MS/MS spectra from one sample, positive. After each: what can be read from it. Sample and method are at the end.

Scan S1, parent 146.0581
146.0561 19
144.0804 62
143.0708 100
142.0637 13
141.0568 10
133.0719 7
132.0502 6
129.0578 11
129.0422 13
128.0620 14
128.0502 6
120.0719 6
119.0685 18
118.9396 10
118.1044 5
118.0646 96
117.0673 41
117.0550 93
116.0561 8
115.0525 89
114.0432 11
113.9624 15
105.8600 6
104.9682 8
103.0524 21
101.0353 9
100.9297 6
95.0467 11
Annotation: Composition C9H8NO+; not identified further. This scan alone may not settle the call. Some main peaks are unassigned, so the spectrum may be mixed. RT = 1.7 min

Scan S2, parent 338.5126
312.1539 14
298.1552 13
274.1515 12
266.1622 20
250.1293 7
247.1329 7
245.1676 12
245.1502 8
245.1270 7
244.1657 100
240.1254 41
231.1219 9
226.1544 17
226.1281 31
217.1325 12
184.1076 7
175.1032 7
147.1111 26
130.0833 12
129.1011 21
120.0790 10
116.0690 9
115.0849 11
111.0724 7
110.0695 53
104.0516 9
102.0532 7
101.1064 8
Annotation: Fragments with one fitting formula: 116.0690 C5H10NO2+, 115.0849 C5H11N2O+, 102.0532 C4H8NO2+, 101.1064 C5H13N2+. No confident formula. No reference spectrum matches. RT = 3.6 min

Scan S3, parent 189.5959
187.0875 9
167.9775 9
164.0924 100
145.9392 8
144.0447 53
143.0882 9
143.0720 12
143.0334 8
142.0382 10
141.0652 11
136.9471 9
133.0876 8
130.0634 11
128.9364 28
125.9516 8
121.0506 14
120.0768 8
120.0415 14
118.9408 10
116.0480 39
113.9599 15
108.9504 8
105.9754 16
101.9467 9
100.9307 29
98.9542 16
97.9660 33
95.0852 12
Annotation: No confident formula. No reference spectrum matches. RT = 3.7 min

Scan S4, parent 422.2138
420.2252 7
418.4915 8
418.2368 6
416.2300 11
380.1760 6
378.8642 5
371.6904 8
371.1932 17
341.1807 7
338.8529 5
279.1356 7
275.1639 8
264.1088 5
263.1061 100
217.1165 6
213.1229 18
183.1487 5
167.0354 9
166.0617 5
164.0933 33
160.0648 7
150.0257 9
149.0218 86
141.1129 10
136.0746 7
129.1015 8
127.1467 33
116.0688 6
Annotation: Fragments with one fitting formula: 127.1467 C9H19+, 116.0688 C5H10NO2+. No confident formula. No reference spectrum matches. RT = 3.7 min

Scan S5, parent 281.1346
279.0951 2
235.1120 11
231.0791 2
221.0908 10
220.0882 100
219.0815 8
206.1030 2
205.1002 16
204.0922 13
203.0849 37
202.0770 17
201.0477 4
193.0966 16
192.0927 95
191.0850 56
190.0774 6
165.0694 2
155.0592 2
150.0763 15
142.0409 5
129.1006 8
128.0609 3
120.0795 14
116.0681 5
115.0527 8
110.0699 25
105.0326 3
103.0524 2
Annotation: Mass differences fit C6H6 to 203.0849. Fragments with one fitting formula: 116.0681 C5H10NO2+. No confident formula. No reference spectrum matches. RT = 3.7 min

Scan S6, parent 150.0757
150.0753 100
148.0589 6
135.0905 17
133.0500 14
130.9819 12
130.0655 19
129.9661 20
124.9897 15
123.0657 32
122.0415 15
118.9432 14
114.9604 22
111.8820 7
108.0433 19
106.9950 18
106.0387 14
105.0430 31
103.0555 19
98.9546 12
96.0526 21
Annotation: Ion C6H8N5+, likely [M+H]+ of C6H7N5; structure open. Some main peaks are unassigned, so the spectrum may be mixed. RT = 3.8 min

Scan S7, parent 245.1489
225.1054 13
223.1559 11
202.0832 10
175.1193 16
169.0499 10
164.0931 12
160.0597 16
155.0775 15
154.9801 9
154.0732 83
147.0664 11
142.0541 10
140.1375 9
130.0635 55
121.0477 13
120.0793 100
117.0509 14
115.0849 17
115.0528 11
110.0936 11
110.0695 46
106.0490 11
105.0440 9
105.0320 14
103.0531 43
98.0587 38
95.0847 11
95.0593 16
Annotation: Fragments with one fitting formula: 115.0849 C5H11N2O+. Candidate ion formulas, none certain: C11H21N2O4+ (score 0.22, explains 78%). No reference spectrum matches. RT = 3.9 min

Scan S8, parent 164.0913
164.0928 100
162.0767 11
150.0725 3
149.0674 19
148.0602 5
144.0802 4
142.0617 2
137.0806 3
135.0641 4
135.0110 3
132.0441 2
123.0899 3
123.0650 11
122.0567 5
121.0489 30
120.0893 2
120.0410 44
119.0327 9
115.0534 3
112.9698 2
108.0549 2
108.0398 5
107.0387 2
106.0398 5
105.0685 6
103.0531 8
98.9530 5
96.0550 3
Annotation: [M+H]+ of C7H9N5; best candidate, uncertain: 6-dimethylaminopurine, CN(C)c1ncnc2nc[nH]c12. Confidence 0.63. RT = 4.0 min.
Fragment ions: 96.0550 C4H6N3+ (loss of C3H4N2) | 106.0398 C5H4N3+ (loss of C2H6N2) | 108.0549 C5H6N3+ (loss of C2H4N2) | 119.0327 C5H3N4+ (loss of C2H7N) | 121.0489 C5H5N4+ (loss of C2H5N) | 123.0650 C5H7N4+ (loss of C2H3N) | 135.0641 C6H7N4+ (loss of CH3N) | 137.0806 C6H9N4+ (loss of HCN) | 148.0602 C6H6N5+ (loss of CH4) | 164.0928 C7H10N5+ (precursor)
Candidates for C7H9N5 [M+H]+, with the chance of each: 6-dimethylaminopurine, CN(C)c1ncnc2nc[nH]c12, p=0.63 | not listed, p=0.37

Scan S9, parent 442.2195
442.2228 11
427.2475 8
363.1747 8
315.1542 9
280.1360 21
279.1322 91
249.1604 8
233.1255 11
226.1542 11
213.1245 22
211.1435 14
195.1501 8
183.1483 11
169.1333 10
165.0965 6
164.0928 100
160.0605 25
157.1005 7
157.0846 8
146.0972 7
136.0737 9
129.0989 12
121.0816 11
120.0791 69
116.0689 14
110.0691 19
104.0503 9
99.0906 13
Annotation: [M+H]+ of C21H27N7O4; best candidate, uncertain: CN(C)c1ncnc2c1ncn2C1OC(CO)C(NC(=O)C(N)Cc2ccccc2)C1O. This scan alone may not settle the call. Confidence 0.64. RT = 4.0 min.
Fragment ions: 99.0906 C5H11N2+ | 104.0503 C7H6N+ | 110.0691 C5H8N3+ | 116.0689 C5H10NO2+ | 120.0791 C8H10N+ | 136.0737 C8H10NO+ | 157.0846 C8H13O3+ | 157.1005 C12H13+ | 169.1333 C9H17N2O+ | 183.1483 C10H19N2O+ | 211.1435 C11H19N2O2+ | 213.1245 C15H17O+ | 233.1255 C13H17N2O2+
Candidates for C21H27N7O4 [M+H]+, with the chance of each: CN(C)c1ncnc2c1ncn2C1OC(CO)C(NC(=O)C(N)Cc2ccccc2)C1O, p=0.64 | not listed, p=0.36

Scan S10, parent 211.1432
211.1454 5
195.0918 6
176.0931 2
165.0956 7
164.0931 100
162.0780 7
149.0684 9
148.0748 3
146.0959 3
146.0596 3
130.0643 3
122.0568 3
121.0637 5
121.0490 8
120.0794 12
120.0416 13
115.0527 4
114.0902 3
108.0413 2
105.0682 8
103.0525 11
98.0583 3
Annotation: Ion formula probably C11H19N2O2+. Confidence 0.54. RT = 4.3 min.
Fragment ions: 103.0525 C8H7+ | 105.0682 C8H9+ | 120.0794 C8H10N+ (loss of C3H9NO2) | 121.0637 C8H9O+ (loss of C3H10N2O) | 149.0684 C8H9N2O+ (loss of C3H10O)

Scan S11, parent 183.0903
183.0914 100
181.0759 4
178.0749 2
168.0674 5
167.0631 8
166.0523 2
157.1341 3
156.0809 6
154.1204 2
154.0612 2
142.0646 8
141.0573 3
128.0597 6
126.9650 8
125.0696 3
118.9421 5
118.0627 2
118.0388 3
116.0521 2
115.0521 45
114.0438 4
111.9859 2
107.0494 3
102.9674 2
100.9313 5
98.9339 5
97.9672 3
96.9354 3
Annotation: [M+H]+ of C12H10N2; best candidate, uncertain: Harman, Cc1nccc2c1[nH]c1ccccc12. Confidence 0.58. RT = 4.3 min.
Fragment ions: 115.0521 C9H7+ (loss of C3H4N2) | 118.0627 C8H8N+ (loss of C4H3N) | 142.0646 C10H8N+ (loss of C2H3N) | 156.0809 C11H10N+ (loss of HCN) | 183.0914 C12H11N2+ (precursor)
Candidates for C12H10N2 [M+H]+, with the chance of each: Harman, Cc1nccc2c1[nH]c1ccccc12, p=0.58 | Marinoquinoline A, Cc1nc2ccccc2c2cc[nH]c12, p=0.05 | Cc1[nH]ccc2c3ccccc3nc1-2 (in silico), p=0.03 | not listed, p=0.34

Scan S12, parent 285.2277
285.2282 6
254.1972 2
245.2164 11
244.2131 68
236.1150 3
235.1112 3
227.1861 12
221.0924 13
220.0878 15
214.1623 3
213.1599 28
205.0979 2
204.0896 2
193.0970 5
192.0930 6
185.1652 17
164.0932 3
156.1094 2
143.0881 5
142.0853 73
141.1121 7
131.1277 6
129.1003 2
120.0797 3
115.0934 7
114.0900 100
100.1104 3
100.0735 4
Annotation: Fragments with one fitting formula: 131.1277 C5H15N4+. Candidate ion formulas, none certain: C14H29N4O2+ (score 0.26, explains 66%). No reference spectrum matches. RT = 4.4 min

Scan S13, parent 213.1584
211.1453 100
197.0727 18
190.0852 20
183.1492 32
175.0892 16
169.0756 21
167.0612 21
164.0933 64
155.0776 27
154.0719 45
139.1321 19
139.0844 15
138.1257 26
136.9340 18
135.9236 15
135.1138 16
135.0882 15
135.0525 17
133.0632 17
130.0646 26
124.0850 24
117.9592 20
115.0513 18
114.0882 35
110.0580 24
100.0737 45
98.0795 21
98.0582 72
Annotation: Ion formula probably C11H21N2O2+. This scan alone may not settle the call. Some main peaks are unassigned, so the spectrum may be mixed. RT = 4.5 min

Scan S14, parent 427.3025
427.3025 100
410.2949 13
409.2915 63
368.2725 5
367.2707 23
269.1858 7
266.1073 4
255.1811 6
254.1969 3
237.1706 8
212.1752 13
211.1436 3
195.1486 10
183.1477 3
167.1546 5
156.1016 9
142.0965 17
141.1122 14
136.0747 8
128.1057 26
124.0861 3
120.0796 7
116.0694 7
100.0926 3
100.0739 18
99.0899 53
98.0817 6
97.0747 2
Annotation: [M+H]+ of C20H38N6O4; probably leupeptin, CC(=O)NC(CC(C)C)C(=O)NC(CC(C)C)C(=O)NC(C=O)CCCNC(=N)N or a near isomer. Class: Carboxylic acids and derivatives. Confidence 0.79. RT = 4.6 min.
Fragment ions: 99.0899 C5H11N2+ | 100.0739 C5H10NO+ | 116.0694 C5H10NO2+ | 120.0796 C8H10N+ | 124.0861 C6H10N3+ | 128.1057 C7H14NO+ | 136.0747 C8H10NO+ | 141.1122 C6H13N4+ | 142.0965 C6H12N3O+ | 156.1016 C8H14NO2+ | 183.1477 C10H19N2O+ | 195.1486 C11H19N2O+ | 211.1436 C11H19N2O2+ | 237.1706 C12H21N4O+ | 254.1969 C12H24N5O+ | 367.2707 C19H35N4O3+ (loss of CH4N2O) | 409.2915 C20H37N6O3+ (loss of H2O) | 427.3025 C20H39N6O4+ (precursor)
Candidates for C20H38N6O4 [M+H]+, with the chance of each: leupeptin, CC(=O)NC(CC(C)C)C(=O)NC(CC(C)C)C(=O)NC(C=O)CCCNC(=N)N, p=0.24 | Acetyl-leucyl-isoleucyl-argininal, CCC(C)C(NC(=O)C(CC(C)C)NC(C)=O)C(=O)NC(C=O)CCCNC(=N)N, p=0.03 | not listed, p=0.73

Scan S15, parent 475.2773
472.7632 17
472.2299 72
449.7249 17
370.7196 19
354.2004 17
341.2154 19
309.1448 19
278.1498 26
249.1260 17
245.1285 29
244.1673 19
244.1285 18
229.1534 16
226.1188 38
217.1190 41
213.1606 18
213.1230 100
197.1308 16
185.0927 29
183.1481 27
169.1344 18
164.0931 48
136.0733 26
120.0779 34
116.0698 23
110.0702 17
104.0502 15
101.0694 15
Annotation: Fragments with one fitting formula: 116.0698 C5H10NO2+, 101.0694 C4H9N2O+. No confident formula. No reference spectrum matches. RT = 4.6 min

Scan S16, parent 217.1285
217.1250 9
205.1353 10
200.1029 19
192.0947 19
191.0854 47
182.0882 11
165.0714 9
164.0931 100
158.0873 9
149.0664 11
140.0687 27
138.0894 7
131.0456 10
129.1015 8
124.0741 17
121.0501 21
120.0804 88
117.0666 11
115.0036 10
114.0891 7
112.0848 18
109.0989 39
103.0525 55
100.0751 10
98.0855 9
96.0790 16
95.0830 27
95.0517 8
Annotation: Mass differences fit C5H8 to 149.0664. No confident formula. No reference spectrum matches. RT = 5.1 min

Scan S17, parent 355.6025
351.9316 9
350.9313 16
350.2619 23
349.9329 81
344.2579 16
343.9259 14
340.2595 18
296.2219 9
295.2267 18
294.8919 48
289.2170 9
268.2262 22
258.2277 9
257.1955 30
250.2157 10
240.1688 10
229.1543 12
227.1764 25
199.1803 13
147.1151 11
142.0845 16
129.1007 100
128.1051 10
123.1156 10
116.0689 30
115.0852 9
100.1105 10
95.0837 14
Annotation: Fragments with one fitting formula: 116.0689 C5H10NO2+, 115.0852 C5H11N2O+, 100.1105 C6H14N+. No confident formula. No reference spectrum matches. RT = 5.8 min

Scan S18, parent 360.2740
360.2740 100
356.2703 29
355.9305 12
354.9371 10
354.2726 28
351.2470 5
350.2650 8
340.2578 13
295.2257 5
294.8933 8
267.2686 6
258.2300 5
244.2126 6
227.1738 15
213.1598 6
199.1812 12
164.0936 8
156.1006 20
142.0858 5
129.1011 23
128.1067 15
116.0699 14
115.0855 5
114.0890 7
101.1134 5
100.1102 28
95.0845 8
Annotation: Fragments with one fitting formula: 116.0699 C5H10NO2+, 115.0855 C5H11N2O+, 100.1102 C6H14N+. No confident formula. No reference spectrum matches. RT = 5.9 min

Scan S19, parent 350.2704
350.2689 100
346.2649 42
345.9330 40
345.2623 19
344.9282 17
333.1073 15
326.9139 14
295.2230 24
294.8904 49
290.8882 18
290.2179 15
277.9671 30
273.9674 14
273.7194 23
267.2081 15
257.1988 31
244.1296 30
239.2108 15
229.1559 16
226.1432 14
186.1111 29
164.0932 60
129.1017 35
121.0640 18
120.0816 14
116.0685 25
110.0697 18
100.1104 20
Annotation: Fragments with one fitting formula: 116.0685 C5H10NO2+, 100.1104 C6H14N+. No confident formula. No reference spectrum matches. RT = 5.9 min

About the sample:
Organism or sample type: Xenorhabdus
Acquired on: impact
Preparation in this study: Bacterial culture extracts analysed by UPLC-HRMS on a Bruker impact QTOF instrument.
Study: Xenorhabdus Photorhabdus GoetheUni
Tags: Xenorhabdus, Photorhabus
